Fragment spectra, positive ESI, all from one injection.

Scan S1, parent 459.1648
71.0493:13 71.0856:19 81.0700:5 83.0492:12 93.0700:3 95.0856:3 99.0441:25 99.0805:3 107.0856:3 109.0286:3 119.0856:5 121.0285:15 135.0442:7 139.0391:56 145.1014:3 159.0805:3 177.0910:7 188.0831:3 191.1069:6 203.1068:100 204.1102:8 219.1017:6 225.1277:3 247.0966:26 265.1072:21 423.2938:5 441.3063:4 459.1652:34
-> Ranked ion formulas (unconfirmed): C24H27O9+ (90% of fragment height). Under C24H27O9+: peaks explained: 265.1072 C14H17O5+, 247.0966 C14H15O4+, 219.1017 C13H15O3+, 203.1068 C13H15O2+, 191.1069 C12H15O2+, 177.0910 C11H13O2+, 139.0391 C7H7O3+, 135.0442 C8H7O2+, 121.0285 C7H5O2+, 119.0856 C9H11+, 99.0441 C5H7O2+, 83.0492 C5H7O+, 81.0700 C6H9+, 71.0856 C5H11+, 71.0493 C4H7O+. Observed at 5.5 min.

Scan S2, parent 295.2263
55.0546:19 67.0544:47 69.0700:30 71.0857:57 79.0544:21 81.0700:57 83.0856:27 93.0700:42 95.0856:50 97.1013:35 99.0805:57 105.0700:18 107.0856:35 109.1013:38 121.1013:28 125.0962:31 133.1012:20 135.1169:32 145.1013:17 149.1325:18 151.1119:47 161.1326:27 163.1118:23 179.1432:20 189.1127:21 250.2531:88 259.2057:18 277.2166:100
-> Mass differences fit H2O to 277.2166, 2 H2O to 259.2057. By mass alone: 163.1118 C11H15O+, 161.1326 C12H17+, 151.1119 C10H15O+, 149.1325 C11H17+, 135.1169 C10H15+, 133.1012 C10H13+, 125.0962 C8H13O+, 121.1013 C9H13+, 109.1013 C8H13+, 107.0856 C8H11+, 105.0700 C8H9+, 99.0805 C6H11O+, 97.1013 C7H13+, 95.0856 C7H11+, 93.0700 C7H9+, 83.0856 C6H11+, 81.0700 C6H9+, 79.0544 C6H7+, 71.0857 C5H11+, 69.0700 C5H9+, 67.0544 C5H7+, 55.0546 C4H7+. Observed at 5.5 min.

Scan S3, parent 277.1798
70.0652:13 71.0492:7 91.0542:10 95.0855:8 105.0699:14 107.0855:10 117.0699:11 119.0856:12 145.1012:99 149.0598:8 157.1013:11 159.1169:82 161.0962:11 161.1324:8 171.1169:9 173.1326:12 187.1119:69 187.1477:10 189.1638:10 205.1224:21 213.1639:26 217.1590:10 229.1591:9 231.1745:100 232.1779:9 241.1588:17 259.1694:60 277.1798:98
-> Mass differences fit H2O to 259.1694, 2 H2O to 241.1588, CH2O2 to 231.1745, CH2O2 + H2O to 213.1639. By mass alone: 173.1326 C13H17+, 171.1169 C13H15+, 161.1324 C12H17+, 159.1169 C12H15+, 157.1013 C12H13+, 145.1012 C11H13+, 119.0856 C9H11+, 117.0699 C9H9+, 107.0855 C8H11+, 105.0699 C8H9+, 95.0855 C7H11+, 91.0542 C7H7+, 71.0492 C4H7O+, 70.0652 C4H8N+. Observed at 5.5 min.

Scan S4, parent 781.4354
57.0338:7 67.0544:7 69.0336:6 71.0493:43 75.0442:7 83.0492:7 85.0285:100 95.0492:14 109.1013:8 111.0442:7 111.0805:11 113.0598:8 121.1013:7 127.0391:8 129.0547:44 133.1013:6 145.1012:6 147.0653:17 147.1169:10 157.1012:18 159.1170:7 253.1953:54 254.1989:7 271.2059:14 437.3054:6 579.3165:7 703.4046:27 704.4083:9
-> Ion C41H65O14+, likely [M+H]+ of C41H64O14; structure open. Likely class: Steroids and steroid derivatives. (p = 0.78). Observed at 5.6 min.
Fragment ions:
57.0338 = C3H5O+
67.0544 = C5H7+
69.0336 = C4H5O+
71.0493 = C4H7O+
75.0442 = C3H7O2+
83.0492 = C5H7O+
85.0285 = C4H5O2+
95.0492 = C6H7O+
109.1013 = C8H13+
111.0442 = C6H7O2+
111.0805 = C7H11O+
113.0598 = C6H9O2+
121.1013 = C9H13+
127.0391 = C6H7O3+
129.0547 = C6H9O3+
133.1013 = C10H13+
145.1012 = C11H13+
147.0653 = C6H11O4+
147.1169 = C11H15+
157.1012 = C12H13+
159.1170 = C12H15+
253.1953 = C19H25+
271.2059 = C19H27O+
437.3054 = C29H41O3+
579.3165 = C31H47O10+
703.4046 = C39H59O11+ (C2H6O3 lost)

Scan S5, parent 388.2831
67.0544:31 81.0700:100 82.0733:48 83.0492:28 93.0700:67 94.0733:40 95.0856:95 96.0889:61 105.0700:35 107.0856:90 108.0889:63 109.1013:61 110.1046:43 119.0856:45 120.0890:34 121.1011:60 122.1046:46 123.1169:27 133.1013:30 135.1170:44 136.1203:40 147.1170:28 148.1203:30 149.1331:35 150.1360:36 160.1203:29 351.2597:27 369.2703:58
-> By mass alone: 149.1331 C11H17+, 147.1170 C11H15+, 135.1170 C10H15+, 133.1013 C10H13+, 123.1169 C9H15+, 121.1011 C9H13+, 119.0856 C9H11+, 109.1013 C8H13+, 107.0856 C8H11+, 105.0700 C8H9+, 95.0856 C7H11+, 93.0700 C7H9+, 83.0492 C5H7O+, 81.0700 C6H9+, 67.0544 C5H7+. Observed at 5.6 min.

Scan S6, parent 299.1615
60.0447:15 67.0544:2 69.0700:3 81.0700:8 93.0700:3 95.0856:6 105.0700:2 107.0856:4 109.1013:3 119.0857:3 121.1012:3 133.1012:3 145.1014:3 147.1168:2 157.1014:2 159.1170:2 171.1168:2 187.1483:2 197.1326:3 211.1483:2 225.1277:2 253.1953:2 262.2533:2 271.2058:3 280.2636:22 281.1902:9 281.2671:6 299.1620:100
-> The ion is C17H24NaO3+. Another ion of the same compound would help confirm this. Observed at 5.6 min.

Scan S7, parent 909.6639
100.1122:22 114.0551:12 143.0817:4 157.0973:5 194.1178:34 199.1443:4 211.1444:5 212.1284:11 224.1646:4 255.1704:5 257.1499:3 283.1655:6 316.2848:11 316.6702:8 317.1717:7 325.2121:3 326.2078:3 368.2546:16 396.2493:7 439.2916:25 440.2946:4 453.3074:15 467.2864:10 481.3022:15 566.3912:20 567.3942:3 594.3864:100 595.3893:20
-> By mass alone: 157.0973 C7H13N2O2+, 114.0551 C5H8NO2+, 100.1122 C6H14N+. Observed at 5.6 min.

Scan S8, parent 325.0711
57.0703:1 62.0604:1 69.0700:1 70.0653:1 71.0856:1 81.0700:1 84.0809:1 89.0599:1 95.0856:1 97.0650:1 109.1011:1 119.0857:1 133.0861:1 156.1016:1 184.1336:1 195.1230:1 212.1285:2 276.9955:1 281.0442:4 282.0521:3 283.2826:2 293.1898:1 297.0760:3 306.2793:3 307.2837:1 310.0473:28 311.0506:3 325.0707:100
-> Tentatively Sterigmatocystin, COc1cc2c(c3oc4cccc(O)c4c(=O)c13)C1C=COC1O2 (C18H12O6, [M+H]+). Likely class: Benzopyrans. (p = 0.70). Observed at 5.6 min.
Fragment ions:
281.0442 = C16H9O5+ (C2H4O lost)
297.0760 = C17H13O5+ (CO lost)
310.0473 = C17H10O6+•
325.0707 = precursor
Structure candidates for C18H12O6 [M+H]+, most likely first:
Sterigmatocystin, COc1cc2c(c3oc4cccc(O)c4c(=O)c13)C1C=COC1O2 0.70
4-(furan-3-yl)-3,8-dihydroxy-1-methoxyxanthen-9-one, COc1cc(O)c(-c2ccoc2)c2oc3cccc(O)c3c(=O)c12 0.03
other 0.27

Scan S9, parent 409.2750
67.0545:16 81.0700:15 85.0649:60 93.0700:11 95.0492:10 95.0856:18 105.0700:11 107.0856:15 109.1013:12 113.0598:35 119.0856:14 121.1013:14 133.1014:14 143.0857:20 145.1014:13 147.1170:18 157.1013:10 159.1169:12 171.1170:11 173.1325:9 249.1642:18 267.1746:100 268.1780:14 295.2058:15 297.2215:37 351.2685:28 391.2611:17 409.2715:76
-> Ranked ion formulas (unconfirmed): C27H37O3+ (92% of fragment height). Under C27H37O3+: fragments: 351.2685 C25H35O+, 297.2215 C21H29O+, 295.2058 C21H27O+, 267.1746 C19H23O+, 249.1642 C19H21+, 173.1325 C13H17+, 171.1170 C13H15+, 159.1169 C12H15+, 157.1013 C12H13+, 147.1170 C11H15+, 145.1014 C11H13+, 143.0857 C11H11+, 133.1014 C10H13+, 121.1013 C9H13+, 119.0856 C9H11+, 113.0598 C6H9O2+, 109.1013 C8H13+, 107.0856 C8H11+, 105.0700 C8H9+, 95.0856 C7H11+, 95.0492 C6H7O+, 93.0700 C7H9+, 85.0649 C5H9O+, 81.0700 C6H9+, 67.0545 C5H7+. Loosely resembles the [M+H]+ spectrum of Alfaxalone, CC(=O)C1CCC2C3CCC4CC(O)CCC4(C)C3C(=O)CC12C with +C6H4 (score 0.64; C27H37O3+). Observed at 5.6 min.

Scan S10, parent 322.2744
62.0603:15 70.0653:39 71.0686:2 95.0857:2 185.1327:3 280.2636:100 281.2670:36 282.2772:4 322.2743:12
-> Ion C20H36NO2+, likely [M+H]+ of C20H35NO2; structure open. (p = 0.82). Observed at 5.6 min.
Fragment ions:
62.0603 = C2H8NO+
70.0653 = C4H8N+
280.2636 = C18H34NO+ (C2H2O lost)
322.2743 = precursor

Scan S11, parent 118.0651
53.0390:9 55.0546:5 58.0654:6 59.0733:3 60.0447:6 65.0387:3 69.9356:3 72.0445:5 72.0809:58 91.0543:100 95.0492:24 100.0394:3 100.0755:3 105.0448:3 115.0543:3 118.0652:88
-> Tentative composition C8H8N+. Likely class: Benzene and substituted derivatives. (p = 0.75). Observed at 5.6 min.
Fragment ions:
53.0390 = C4H5+ (C4H3N lost)
91.0543 = C7H7+ (HCN lost)
118.0652 = precursor

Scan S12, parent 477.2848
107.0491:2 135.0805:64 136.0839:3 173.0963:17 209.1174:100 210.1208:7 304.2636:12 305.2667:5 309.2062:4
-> Likely CCCCOCCOCC(O)COc1ccc(C(C)(C)c2ccc(OCC(O)CO)cc2)cc1 (C27H40O7, [M+H]+). Likely class: Benzene and substituted derivatives. (p = 0.74). Observed at 5.6 min.
Fragment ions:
135.0805 = C9H11O+
173.0963 = C12H13O+
209.1174 = C12H17O3+
Structure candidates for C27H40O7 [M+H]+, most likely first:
CCCCOCCOCC(O)COc1ccc(C(C)(C)c2ccc(OCC(O)CO)cc2)cc1 0.74
other 0.26

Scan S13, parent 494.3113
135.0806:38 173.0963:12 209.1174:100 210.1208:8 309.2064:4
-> Likely CCCCOCCOCC(O)COc1ccc(C(C)(C)c2ccc(OCC(O)CO)cc2)cc1 (C27H40O7, [M+NH4]+). Likely class: Benzene and substituted derivatives. (p = 0.78). Observed at 5.7 min.
Fragment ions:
135.0806 = C9H11O+
173.0963 = C12H13O+
209.1174 = C12H17O3+
Structure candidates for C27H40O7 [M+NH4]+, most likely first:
CCCCOCCOCC(O)COc1ccc(C(C)(C)c2ccc(OCC(O)CO)cc2)cc1 0.78
other 0.22

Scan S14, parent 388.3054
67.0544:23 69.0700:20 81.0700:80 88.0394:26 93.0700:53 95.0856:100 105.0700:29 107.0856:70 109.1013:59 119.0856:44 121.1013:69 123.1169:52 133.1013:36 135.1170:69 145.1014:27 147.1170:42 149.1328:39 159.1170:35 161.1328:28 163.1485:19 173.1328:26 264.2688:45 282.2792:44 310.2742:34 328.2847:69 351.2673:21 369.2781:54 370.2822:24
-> Tentative composition C21H42NO5+. (p = 0.59). Observed at 5.7 min.
Fragment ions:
67.0544 = C5H7+
69.0700 = C5H9+
81.0700 = C6H9+
88.0394 = C3H6NO2+
93.0700 = C7H9+
95.0856 = C7H11+
105.0700 = C8H9+
107.0856 = C8H11+
109.1013 = C8H13+
119.0856 = C9H11+
121.1013 = C9H13+
123.1169 = C9H15+
133.1013 = C10H13+
135.1170 = C10H15+
145.1014 = C11H13+
147.1170 = C11H15+
149.1328 = C11H17+
159.1170 = C12H15+
161.1328 = C12H17+
163.1485 = C12H19+
173.1328 = C13H17+
264.2688 = C18H34N+
282.2792 = C18H36NO+
310.2742 = C19H36NO2+ (C2H6O3 lost)
328.2847 = C19H38NO3+ (C2H4O2 lost)

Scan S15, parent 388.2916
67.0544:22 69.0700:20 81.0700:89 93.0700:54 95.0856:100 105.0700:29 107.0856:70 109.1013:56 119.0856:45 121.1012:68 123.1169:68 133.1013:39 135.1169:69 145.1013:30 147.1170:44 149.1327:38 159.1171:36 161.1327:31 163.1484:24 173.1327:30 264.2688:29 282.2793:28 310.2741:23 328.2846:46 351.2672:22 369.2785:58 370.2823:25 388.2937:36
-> By mass alone: 173.1327 C13H17+, 163.1484 C12H19+, 161.1327 C12H17+, 159.1171 C12H15+, 149.1327 C11H17+, 147.1170 C11H15+, 145.1013 C11H13+, 135.1169 C10H15+, 133.1013 C10H13+, 123.1169 C9H15+, 121.1012 C9H13+, 119.0856 C9H11+, 109.1013 C8H13+, 107.0856 C8H11+, 105.0700 C8H9+, 95.0856 C7H11+, 93.0700 C7H9+, 81.0700 C6H9+, 69.0700 C5H9+, 67.0544 C5H7+. Observed at 5.7 min.

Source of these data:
Organism or sample type: Alternaria
Instrument: Q Exactive
Method: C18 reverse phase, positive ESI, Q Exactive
Time: 3 weeks
Material: fungal culture extract
Extract: ethyl acetate
Dataset: Chemical and Genetic Fungal Diversity
